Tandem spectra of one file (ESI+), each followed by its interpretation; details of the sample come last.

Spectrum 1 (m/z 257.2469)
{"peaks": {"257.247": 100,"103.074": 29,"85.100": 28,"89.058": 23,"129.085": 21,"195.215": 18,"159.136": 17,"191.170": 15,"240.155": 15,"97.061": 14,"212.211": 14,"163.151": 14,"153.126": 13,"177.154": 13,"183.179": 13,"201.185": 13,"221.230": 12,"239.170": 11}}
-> Likely formula C16H32O2 ([M+H]+, ion C16H33O2+). Some main peaks are unassigned, so the spectrum may be mixed. Observed at 6.6 min.

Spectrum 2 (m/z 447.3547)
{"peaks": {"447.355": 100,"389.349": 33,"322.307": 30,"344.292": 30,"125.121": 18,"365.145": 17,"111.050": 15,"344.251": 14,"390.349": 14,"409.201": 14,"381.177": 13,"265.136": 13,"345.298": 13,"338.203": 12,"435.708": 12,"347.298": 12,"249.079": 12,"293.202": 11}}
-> Best ion formula, uncertain: C25H48N2NaO3+. Another ion of the same compound would help confirm this. Observed at 6.3 min.

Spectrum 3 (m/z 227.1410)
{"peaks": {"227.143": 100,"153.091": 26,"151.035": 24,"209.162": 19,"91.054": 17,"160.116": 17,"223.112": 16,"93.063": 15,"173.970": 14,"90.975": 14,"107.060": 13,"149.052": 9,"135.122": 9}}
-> Best ion formula, uncertain: C16H19O+. Possibly formed in the source. Some main peaks are unassigned, so the spectrum may be mixed. Observed at 6.3 min.

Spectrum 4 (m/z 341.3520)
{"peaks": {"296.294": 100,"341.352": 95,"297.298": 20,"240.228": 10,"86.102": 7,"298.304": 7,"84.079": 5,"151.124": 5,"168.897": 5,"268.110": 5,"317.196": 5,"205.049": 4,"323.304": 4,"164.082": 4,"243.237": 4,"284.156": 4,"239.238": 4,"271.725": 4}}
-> [M+H]+ of C21H44N2O; a weak lead is N-[3-(dimethylamino)propyl]hexadecanamide, CCCCCCCCCCCCCCCC(=O)NCCCN(C)C or something close to it. A better scan would help confirm this. Observed at 6.5 min.
Ranked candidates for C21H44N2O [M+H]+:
  0.67 N-[3-(dimethylamino)propyl]hexadecanamide, CCCCCCCCCCCCCCCC(=O)NCCCN(C)C
  0.33 not listed
Fragment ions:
  84.079: C5H10N+
  296.294: C19H38NO+ loss of C2H7N
  341.352: precursor

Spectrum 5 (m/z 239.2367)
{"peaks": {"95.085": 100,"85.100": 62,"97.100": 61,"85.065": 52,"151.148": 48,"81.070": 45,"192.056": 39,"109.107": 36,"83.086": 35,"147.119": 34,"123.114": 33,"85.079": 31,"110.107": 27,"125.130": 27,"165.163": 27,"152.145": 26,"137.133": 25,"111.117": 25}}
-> By mass alone: 137.133 C10H17+, 111.117 C8H15+, 97.100 C7H13+, 83.086 C6H11+. Observed at 6.4 min.

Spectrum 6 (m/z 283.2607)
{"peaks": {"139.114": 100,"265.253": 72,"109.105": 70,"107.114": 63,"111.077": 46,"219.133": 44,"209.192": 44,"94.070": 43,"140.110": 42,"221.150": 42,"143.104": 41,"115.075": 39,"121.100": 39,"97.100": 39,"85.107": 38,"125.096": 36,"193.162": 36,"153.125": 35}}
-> The ion is C18H35O2+. A better scan would help confirm this. Some main peaks are unassigned, so the spectrum may be mixed. Observed at 6.6 min.

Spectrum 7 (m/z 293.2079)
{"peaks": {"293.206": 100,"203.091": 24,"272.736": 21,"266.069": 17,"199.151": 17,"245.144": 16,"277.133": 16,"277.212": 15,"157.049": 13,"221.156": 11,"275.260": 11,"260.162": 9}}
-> Best ion formula, uncertain: C16H30NaO3+. Another ion of the same compound would help confirm this. Observed at 6.2 min.

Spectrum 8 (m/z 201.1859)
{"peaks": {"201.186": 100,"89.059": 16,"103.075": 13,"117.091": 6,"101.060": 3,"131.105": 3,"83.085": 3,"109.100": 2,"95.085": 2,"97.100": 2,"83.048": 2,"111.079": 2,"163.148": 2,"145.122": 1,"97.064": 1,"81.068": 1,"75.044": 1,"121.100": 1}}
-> Likely formula C12H24O2 ([M+H]+, ion C12H25O2+). Class: Fatty Acyls. Observed at 6.5 min.
Ranked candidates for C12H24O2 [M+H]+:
  0.30 Dodecanoic acid, CCCCCCCCCCCC(=O)O
  0.70 not listed
Fragment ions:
  75.044: C3H7O2+
  81.068: C6H9+
  83.048: C5H7O+
  83.085: C6H11+
  95.085: C7H11+
  97.064: C6H9O+
  97.100: C7H13+
  101.060: C5H9O2+
  103.075: C5H11O2+ loss of C7H14
  109.100: C8H13+ loss of C4H12O2
  117.091: C6H13O2+ loss of C6H12
  121.100: C9H13+ loss of C3H12O2
  145.122: C8H17O2+ loss of C4H8
  201.186: precursor

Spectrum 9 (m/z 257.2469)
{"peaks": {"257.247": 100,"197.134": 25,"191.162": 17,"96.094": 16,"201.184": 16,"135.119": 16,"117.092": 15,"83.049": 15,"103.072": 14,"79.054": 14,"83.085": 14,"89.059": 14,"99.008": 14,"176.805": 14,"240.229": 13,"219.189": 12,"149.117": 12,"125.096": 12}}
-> Likely formula C16H32O2 ([M+H]+, ion C16H33O2+). Observed at 6.6 min.

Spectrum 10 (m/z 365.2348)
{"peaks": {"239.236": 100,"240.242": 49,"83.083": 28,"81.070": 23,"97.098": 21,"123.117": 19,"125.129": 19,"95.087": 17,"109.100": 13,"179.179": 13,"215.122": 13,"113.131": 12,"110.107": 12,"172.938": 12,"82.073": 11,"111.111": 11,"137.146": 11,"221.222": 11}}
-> Candidate ion formulas, none certain: C21H33O5+ (52% of fragment height). By mass alone: 123.117 C9H15+, 113.131 C8H17+, 95.087 C7H11+, 81.070 C6H9+. Observed at 6.4 min.

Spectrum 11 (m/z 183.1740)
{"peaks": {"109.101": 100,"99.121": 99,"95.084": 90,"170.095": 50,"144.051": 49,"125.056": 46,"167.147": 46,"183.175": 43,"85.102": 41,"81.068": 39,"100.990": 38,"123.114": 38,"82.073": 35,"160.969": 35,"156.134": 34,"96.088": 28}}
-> Likely formula C12H22O ([M+H]+, ion C12H23O+). Some main peaks are unassigned, so the spectrum may be mixed. Observed at 6.6 min.

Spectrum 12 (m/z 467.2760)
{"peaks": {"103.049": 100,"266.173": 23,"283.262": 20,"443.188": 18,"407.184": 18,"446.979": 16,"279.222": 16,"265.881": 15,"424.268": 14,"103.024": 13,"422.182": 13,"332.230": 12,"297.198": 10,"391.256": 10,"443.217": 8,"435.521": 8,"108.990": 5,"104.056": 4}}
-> Neutral losses: HNCO to 424.268. By mass alone: 103.049 C3H7N2O2+. Observed at 6.6 min.

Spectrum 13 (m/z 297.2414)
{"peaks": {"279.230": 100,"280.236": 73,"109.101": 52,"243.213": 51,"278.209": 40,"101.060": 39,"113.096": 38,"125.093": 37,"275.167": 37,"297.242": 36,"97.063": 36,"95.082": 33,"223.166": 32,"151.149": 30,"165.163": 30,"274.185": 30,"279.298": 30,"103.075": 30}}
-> Best ion formula, uncertain: C18H33O3+. Some main peaks are unassigned, so the spectrum may be mixed. Observed at 6.5 min.

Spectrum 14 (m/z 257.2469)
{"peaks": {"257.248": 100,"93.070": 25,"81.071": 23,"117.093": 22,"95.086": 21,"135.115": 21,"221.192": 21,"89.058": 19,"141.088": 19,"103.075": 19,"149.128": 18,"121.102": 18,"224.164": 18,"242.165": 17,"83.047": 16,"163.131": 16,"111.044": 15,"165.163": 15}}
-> Best ion formula, uncertain: C16H33O2+. Some main peaks are unassigned, so the spectrum may be mixed. Observed at 6.5 min.

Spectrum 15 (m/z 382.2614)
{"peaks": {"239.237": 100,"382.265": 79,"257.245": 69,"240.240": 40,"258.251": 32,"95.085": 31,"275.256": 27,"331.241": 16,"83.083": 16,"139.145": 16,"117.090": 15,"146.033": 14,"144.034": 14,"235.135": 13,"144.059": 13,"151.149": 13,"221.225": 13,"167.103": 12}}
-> By mass alone: 151.149 C11H19+, 95.085 C7H11+. Observed at 6.5 min.

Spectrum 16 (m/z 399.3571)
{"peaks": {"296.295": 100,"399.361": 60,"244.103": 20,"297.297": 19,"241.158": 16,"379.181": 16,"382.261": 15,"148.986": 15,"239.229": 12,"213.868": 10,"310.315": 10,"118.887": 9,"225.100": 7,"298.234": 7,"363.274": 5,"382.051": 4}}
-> Best ion formula, uncertain: C23H47N2O3+. Observed at 6.4 min.

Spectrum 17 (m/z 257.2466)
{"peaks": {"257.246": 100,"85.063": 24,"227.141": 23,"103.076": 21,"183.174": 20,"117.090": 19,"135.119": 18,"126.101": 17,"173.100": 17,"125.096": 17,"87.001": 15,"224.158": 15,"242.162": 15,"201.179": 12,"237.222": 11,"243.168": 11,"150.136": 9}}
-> Best ion formula, uncertain: C16H33O2+. A better scan would help confirm this. Observed at 6.4 min.

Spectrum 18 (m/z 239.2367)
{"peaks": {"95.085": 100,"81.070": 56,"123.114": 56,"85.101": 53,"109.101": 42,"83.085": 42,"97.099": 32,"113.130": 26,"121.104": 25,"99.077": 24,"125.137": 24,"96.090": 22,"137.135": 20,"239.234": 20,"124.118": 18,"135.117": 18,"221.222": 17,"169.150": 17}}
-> The ion is C16H31O+. A better scan would help confirm this. Some main peaks are unassigned, so the spectrum may be mixed. Observed at 6.4 min.

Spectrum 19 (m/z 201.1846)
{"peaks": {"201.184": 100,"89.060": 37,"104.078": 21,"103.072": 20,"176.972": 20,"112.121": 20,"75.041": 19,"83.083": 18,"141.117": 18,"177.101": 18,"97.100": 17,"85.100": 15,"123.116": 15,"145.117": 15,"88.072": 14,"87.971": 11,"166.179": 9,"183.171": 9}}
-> The ion is C12H25O2+. Some main peaks are unassigned, so the spectrum may be mixed. Observed at 6.6 min.

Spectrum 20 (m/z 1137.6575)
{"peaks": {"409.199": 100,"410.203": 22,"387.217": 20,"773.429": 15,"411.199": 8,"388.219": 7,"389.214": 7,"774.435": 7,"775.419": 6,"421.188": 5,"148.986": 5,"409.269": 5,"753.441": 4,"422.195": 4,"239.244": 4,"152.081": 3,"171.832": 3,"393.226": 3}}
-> Best ion formula, uncertain: C60H97O20+. Observed at 6.8 min.
Fragment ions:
  387.217: C23H31O5+
  409.199: C25H29O5+
  411.199: C21H31O8+
  773.429: C39H65O15+
  775.419: C42H63O13+

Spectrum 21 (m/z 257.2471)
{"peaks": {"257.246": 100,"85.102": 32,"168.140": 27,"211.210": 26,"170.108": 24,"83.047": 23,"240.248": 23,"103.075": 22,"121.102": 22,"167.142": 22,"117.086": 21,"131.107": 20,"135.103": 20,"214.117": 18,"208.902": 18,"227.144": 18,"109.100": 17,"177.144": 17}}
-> Likely formula C16H32O2 ([M+H]+, ion C16H33O2+). Some main peaks are unassigned, so the spectrum may be mixed. Observed at 6.5 min.

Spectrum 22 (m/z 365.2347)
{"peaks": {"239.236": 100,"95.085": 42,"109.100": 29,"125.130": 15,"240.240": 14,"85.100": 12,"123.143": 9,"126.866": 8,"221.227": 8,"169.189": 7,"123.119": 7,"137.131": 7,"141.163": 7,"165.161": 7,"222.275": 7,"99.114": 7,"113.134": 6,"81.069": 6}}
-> Candidate ion formulas, none certain: C21H33O5+ (55% of fragment height). By mass alone: 141.163 C10H21+, 85.100 C6H13+. Observed at 6.5 min.

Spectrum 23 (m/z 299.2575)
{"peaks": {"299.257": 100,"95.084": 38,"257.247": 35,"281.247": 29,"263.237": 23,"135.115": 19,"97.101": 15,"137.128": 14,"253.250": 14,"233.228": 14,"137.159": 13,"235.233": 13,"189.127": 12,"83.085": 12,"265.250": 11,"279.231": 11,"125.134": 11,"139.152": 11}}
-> Likely formula C18H34O3 ([M+H]+, ion C18H35O3+). Observed at 6.7 min.

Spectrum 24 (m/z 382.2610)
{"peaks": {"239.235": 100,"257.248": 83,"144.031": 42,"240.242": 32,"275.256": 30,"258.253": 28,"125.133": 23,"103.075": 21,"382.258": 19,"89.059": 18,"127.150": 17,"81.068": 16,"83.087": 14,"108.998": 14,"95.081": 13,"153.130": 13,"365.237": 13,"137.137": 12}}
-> By mass alone: 125.133 C9H17+, 89.059 C4H9O2+. Possible markers: 89.059 (polyethylene glycol unit). Observed at 6.4 min.

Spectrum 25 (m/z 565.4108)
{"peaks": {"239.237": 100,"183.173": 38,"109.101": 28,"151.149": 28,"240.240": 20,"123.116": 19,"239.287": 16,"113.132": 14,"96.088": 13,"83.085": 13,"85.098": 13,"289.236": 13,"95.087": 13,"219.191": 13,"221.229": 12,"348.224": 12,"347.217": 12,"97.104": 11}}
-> Best ion formula, uncertain: C33H57O7+. Observed at 6.6 min.
Fragment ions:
  83.085: C6H11+
  109.101: C8H13+
  113.132: C8H17+
  123.116: C9H15+
  151.149: C11H19+
  183.173: C12H23O+
  239.237: C16H31O+
  289.236: C16H33O4+

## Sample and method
Source given for the study: Homo sapiens
Mass spectrometer: maXis
Study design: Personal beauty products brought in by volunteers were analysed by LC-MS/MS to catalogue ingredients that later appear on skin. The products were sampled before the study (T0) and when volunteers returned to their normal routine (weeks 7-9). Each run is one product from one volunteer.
Method: UPLC-Q-TOF maXis positive mode
Material: personal beauty product
Dataset: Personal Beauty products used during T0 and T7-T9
